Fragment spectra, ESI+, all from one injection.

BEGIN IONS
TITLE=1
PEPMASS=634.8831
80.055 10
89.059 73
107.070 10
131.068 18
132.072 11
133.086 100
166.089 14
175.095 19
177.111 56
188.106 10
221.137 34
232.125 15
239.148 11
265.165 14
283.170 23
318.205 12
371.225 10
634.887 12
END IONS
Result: By mass alone: 107.070 C4H11O3+, 89.059 C4H9O2+. Often a marker: 89.059 (polyethylene glycol unit); isomers are possible. No confident formula. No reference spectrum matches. It comes off at 3.7 min.

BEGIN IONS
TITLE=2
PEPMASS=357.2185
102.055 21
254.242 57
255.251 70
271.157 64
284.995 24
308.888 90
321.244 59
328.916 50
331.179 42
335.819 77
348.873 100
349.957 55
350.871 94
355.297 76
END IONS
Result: Losses from the precursor: HCl to 321.244. By mass alone: 102.055 C4H8NO2+. No confident formula. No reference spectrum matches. It comes off at 4.9 min.

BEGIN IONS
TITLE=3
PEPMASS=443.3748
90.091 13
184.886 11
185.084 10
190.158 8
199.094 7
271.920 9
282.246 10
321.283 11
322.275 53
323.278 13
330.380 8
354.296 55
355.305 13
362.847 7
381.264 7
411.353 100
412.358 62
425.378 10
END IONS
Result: By mass alone: 90.091 C4H12NO+. Ranked ion formulas (unconfirmed): C27H47N4O+, score 0.08. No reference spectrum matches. It comes off at 5.5 min.

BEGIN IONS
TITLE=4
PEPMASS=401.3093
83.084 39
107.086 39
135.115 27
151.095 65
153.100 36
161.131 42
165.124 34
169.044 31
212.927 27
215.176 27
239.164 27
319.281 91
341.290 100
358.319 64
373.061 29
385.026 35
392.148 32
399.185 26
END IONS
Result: Losses from the precursor: C2H4O2 to 341.290. By mass alone: 83.084 C6H11+. No confident formula. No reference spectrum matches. It comes off at 6.2 min.

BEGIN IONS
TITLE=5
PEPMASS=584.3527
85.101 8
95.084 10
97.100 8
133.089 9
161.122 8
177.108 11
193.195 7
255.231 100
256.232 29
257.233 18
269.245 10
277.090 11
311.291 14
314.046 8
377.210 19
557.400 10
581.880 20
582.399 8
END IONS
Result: By mass alone: 97.100 C7H13+, 85.101 C6H13+. No confident formula. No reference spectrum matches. It comes off at 7.1 min.

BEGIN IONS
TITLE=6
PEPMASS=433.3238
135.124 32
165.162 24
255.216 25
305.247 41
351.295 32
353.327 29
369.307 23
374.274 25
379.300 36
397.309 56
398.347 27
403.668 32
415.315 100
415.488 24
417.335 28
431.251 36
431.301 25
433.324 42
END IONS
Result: Losses from the precursor: H2O to 415.315, CH2O2 + H2O to 369.307. No confident formula. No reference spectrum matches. It comes off at 7.1 min.

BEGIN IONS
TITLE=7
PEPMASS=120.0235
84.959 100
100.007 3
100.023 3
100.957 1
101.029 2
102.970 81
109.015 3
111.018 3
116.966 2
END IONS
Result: Likely inorganic or metal-containing ion. Confidence 0.80. It comes off at 10.0 min.

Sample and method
Sample origin: Homo sapiens
Acquired on: maXis
Material: facial skin swab
Clinical group: healthy
Extract: ethanol-water 1:1
Method: C18 reverse phase, ESI positive, maXis
Title: Shiseido skin samples
